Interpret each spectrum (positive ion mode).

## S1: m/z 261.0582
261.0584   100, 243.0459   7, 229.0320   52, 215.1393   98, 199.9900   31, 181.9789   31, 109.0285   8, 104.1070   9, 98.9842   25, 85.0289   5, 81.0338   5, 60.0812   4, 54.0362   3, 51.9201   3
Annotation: Ion C8H14NaO8+, likely [M+Na]+ of C8H14O8; structure open. RT 0.3 min.

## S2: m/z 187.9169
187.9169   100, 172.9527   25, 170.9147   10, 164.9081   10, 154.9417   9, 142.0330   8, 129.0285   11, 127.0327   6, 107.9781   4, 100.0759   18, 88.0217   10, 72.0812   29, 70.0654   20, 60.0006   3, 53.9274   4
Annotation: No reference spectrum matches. No formula scored well. RT 0.3 min.

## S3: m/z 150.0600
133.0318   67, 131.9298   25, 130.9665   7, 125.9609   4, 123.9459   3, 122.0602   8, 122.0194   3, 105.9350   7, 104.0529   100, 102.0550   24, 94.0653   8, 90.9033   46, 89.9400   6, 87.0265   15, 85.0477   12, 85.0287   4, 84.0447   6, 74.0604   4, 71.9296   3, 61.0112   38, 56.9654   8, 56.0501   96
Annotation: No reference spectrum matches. No formula scored well. RT 0.3 min.

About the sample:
Organism: Mus musculus
Acquired on: Q Exactive
Sample metadata: material: uterus; sex: female; method: C18 reverse phase, positive ESI, Q Exactive; extract: methanol-water (1:1)
Project: ABX 3D Mouse Plates 17-21
